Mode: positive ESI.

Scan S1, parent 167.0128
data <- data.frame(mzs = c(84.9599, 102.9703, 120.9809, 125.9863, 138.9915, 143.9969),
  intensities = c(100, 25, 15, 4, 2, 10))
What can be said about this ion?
Likely inorganic or metal-containing ion. tR 9.4 min.

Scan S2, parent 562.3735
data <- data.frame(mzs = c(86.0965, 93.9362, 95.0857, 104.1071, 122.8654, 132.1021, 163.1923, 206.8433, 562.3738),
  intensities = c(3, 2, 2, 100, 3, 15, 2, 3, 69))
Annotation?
Tentatively LDGCC 22:6, CCC=CCC=CCC=CCC=CCC=CCC=CCCC(=O)OCC(O)COC(OCC[N+](C)(C)C)C(=O)[O-] or a related isomer (C32H51NO7, [M+H]+). tR 10.1 min.
Assigned peaks: 562.3738 = precursor; 132.1021 = C6H14NO2+; 104.1071 = C5H14NO+
Structure candidates for C32H51NO7 [M+H]+, most likely first: LDGCC 22:6, CCC=CCC=CCC=CCC=CCC=CCC=CCCC(=O)OCC(O)COC(OCC[N+](C)(C)C)C(=O)[O-]: 66%; CCC=CCC=CCC=CCC=CCC=CCC=CCCC(=O)OC(CO)COC(OCC[N+](C)(C)C)C(=O)[O-] (in silico): 3%; other: 31%

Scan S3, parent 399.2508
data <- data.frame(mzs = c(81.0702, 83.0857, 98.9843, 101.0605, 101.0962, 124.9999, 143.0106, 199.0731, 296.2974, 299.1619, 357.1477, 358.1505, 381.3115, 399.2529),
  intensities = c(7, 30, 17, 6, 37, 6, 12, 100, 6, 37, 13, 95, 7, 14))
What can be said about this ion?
Likely Tri(butoxyethyl)phosphate, CCCCOCCOP(=O)(OCCOCCCC)OCCOCCCC (C18H39O7P, [M+H]+). Likely class: Organic phosphoric acids and derivatives. tR 10.5 min.
Assigned peaks: 399.2529 = precursor; 299.1619 = C12H28O6P+ loss of C6H12O; 199.0731 = C6H16O5P+; 143.0106 = C2H8O5P+; 124.9999 = C2H6O4P+; 101.0962 = C6H13O+; 101.0605 = C5H9O2+; 98.9843 = H4O4P+; 83.0857 = C6H11+; 81.0702 = C6H9+
Structure candidates for C18H39O7P [M+H]+, most likely first: Tri(butoxyethyl)phosphate, CCCCOCCOP(=O)(OCCOCCCC)OCCOCCCC: 89%; other: 11%

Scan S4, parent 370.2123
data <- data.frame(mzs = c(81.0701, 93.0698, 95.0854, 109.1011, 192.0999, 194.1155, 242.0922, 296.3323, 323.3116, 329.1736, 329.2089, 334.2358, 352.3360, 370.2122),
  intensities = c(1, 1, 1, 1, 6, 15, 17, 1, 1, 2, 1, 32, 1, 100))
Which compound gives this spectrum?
Tentative composition C18H34ClNNaO3+. tR 10.1 min.
Assigned peaks: 370.2122 = precursor; 334.2358 = C18H33NNaO3+ loss of HCl; 242.0922 = C10H18ClNNaO2+ loss of C8H16O; 194.1155 = C9H17NNaO2+ loss of C9H17ClO; 192.0999 = C9H15NNaO2+ loss of C9H19ClO

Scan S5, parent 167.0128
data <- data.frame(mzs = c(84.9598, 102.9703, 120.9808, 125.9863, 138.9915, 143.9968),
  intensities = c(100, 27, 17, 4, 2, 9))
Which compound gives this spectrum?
Likely inorganic or metal-containing ion. tR 9.2 min.

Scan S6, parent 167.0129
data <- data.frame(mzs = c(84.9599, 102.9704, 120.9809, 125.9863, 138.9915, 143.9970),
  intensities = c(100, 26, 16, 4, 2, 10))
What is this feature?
Likely inorganic or metal-containing ion. tR 8.5 min.

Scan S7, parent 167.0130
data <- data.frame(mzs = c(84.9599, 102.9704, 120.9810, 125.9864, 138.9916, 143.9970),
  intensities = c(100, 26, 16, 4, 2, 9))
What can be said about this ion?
Likely inorganic or metal-containing ion. tR 9.0 min.

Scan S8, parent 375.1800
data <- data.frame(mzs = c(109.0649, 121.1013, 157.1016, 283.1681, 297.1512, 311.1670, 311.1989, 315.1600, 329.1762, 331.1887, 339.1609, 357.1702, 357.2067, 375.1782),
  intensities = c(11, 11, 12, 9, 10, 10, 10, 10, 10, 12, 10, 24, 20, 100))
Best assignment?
Precursor loses H2O to 357.1702, C2H4O2 to 315.1600. Small ions: 157.1016 C12H13+, 121.1013 C9H13+, 109.0649 C7H9O+. tR 8.6 min.

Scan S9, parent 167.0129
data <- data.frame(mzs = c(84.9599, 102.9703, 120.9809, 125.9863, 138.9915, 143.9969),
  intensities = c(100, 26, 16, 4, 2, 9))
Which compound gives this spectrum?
Likely inorganic or metal-containing ion. tR 8.9 min.

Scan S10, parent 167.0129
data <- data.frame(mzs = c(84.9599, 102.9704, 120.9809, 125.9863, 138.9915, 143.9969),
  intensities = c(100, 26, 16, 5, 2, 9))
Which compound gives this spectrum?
Likely inorganic or metal-containing ion. tR 9.7 min.

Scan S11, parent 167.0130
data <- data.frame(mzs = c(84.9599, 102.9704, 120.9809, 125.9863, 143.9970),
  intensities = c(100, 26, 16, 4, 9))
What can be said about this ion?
Likely inorganic or metal-containing ion. tR 8.4 min.

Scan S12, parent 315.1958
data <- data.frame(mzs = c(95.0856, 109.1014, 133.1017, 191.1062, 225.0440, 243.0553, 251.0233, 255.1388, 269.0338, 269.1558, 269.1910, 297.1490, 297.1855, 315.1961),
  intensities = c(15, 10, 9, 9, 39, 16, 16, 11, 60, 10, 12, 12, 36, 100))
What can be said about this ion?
The ion is C20H27O3+. tR 8.9 min.
Assigned peaks: 315.1961 = precursor; 297.1855 = C20H25O2+ loss of H2O; 269.1910 = C19H25O+ loss of CH2O2; 255.1388 = C17H19O2+ loss of C3H8O; 191.1062 = C12H15O2+ loss of C8H12O; 133.1017 = C10H13+ loss of C10H14O3; 109.1014 = C8H13+; 95.0856 = C7H11+

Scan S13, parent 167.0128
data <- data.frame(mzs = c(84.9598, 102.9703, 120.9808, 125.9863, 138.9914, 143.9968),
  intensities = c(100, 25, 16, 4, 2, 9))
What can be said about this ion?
Likely inorganic or metal-containing ion. tR 9.1 min.

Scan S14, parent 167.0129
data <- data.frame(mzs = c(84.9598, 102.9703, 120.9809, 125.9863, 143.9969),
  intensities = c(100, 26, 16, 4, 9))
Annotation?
Likely inorganic or metal-containing ion. tR 9.5 min.

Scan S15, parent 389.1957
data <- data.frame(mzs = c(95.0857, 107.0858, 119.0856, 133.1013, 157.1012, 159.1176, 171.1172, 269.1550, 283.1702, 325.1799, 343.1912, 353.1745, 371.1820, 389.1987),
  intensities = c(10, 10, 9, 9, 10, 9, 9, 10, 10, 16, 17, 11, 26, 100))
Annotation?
Precursor loses 2 H2O to 353.1745, CH2O2 to 343.1912, CH2O2 + H2O to 325.1799. Small ions: 171.1172 C13H15+, 157.1012 C12H13+, 133.1013 C10H13+, 119.0856 C9H11+, 107.0858 C8H11+, 95.0857 C7H11+. tR 8.4 min.

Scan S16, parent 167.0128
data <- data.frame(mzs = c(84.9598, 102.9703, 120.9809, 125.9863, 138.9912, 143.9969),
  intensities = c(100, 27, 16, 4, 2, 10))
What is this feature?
Likely inorganic or metal-containing ion. tR 9.6 min.

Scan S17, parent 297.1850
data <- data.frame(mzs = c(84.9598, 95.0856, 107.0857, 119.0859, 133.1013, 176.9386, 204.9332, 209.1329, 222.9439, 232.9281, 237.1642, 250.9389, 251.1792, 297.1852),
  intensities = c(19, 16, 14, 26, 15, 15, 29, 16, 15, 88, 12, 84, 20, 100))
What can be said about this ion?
Tentative composition C20H25O2+. tR 9.2 min.

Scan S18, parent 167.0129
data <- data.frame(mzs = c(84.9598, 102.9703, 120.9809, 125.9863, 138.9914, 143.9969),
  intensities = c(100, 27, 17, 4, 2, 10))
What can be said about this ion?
Likely inorganic or metal-containing ion. tR 9.3 min.

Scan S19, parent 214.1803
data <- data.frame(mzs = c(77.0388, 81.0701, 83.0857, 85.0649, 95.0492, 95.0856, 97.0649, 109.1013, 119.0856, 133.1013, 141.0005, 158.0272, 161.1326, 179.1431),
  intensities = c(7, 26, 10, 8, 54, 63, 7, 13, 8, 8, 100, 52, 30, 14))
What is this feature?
The ion is C12H24NO2+. tR 8.5 min.
Assigned peaks: 179.1431 = C12H19O+ loss of H2O + NH3; 161.1326 = C12H17+ loss of 2 H2O + NH3; 133.1013 = C10H13+ loss of C2H11NO2; 119.0856 = C9H11+ loss of C3H13NO2; 109.1013 = C8H13+ loss of C4H11NO2; 97.0649 = C6H9O+ loss of C6H15NO; 95.0856 = C7H11+ loss of C5H13NO2; 95.0492 = C6H7O+ loss of C6H17NO; 85.0649 = C5H9O+ loss of C7H15NO; 83.0857 = C6H11+ loss of C6H13NO2; 81.0701 = C6H9+ loss of C6H15NO2; 77.0388 = C6H5+ loss of C6H19NO2

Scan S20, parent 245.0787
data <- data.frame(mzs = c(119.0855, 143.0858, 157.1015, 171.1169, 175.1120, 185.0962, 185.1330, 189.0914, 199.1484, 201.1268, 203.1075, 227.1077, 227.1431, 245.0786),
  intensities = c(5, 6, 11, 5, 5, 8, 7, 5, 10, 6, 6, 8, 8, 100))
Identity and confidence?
The ion is C12H14NaO4+. This scan alone may not settle the call. tR 8.9 min.

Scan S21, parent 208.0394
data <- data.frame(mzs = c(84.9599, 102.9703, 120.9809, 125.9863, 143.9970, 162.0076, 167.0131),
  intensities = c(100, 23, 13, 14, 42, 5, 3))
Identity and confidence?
Likely calcium adduct ion: CaC7H10N3O2+. tR 8.8 min.

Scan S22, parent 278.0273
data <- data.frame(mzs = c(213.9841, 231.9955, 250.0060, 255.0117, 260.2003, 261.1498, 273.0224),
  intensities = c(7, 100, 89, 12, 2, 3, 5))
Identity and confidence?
Likely metal adduct ion. tR 8.4 min.

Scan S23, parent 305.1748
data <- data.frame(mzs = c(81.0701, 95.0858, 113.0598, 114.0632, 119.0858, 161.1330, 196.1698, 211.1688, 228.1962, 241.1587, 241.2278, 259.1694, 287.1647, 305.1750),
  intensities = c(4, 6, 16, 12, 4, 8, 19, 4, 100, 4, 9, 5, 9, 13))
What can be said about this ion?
The ion is C18H25O4+. Some main peaks are unassigned, so the spectrum may be mixed. tR 8.6 min.

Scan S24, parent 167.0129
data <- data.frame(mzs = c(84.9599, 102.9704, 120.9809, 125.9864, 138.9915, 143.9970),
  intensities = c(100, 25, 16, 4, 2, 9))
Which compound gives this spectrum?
Likely inorganic or metal-containing ion. tR 9.0 min.

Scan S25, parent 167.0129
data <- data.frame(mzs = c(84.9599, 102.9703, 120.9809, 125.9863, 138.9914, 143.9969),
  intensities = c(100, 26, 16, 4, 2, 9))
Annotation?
Likely inorganic or metal-containing ion. tR 8.8 min.

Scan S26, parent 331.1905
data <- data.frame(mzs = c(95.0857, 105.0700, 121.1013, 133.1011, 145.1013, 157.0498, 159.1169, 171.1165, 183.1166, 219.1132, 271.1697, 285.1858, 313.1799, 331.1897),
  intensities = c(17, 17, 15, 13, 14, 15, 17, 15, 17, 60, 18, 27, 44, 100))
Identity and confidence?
The ion is C20H27O4+. tR 9.6 min.
Assigned peaks: 331.1897 = precursor; 313.1799 = C20H25O3+ loss of H2O; 285.1858 = C19H25O2+ loss of CH2O2; 271.1697 = C18H23O2+ loss of C2H4O2; 183.1166 = C14H15+ loss of C6H12O4; 171.1165 = C13H15+ loss of C7H12O4; 159.1169 = C12H15+ loss of C8H12O4; 157.0498 = C7H9O4+ loss of C13H18; 145.1013 = C11H13+ loss of C9H14O4; 133.1011 = C10H13+ loss of C10H14O4; 121.1013 = C9H13+; 105.0700 = C8H9+; 95.0857 = C7H11+

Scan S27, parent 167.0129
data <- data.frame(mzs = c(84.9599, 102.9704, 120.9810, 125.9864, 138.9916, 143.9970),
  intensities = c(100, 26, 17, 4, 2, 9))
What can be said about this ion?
Likely inorganic or metal-containing ion. tR 8.7 min.

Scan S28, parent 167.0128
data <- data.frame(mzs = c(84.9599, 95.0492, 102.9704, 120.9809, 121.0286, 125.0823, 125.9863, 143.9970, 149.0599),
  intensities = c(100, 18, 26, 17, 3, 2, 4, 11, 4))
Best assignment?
Likely inorganic or metal-containing ion. tR 9.8 min.

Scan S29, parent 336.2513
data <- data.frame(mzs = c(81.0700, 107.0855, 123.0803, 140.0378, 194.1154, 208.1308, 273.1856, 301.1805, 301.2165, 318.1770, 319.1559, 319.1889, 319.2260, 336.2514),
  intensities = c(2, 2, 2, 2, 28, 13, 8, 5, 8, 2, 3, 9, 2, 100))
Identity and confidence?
Likely formula C18H35NO3 ([M+Na]+, ion C18H35NNaO3+). This scan alone may not settle the call. tR 9.5 min.
Assigned peaks: 336.2514 = precursor; 208.1308 = C10H19NNaO2+ loss of C8H16O; 194.1154 = C9H17NNaO2+ loss of C9H18O; 123.0803 = C8H11O+; 107.0855 = C8H11+; 81.0700 = C6H9+
Structure candidates for C18H35NO3 [M+Na]+, most likely first: N-palmitoylglycine, CCCCCCCCCCCCCCCC(=O)NCC(=O)O: 31%; other: 69%

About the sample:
Source given for the study: environmental samples
MS platform: Q Exactive
Method: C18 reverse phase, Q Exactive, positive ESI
Extract: solid phase extraction (PPL), methanol
Material: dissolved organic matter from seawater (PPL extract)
Title: Lab ETNP 2017 and 2018
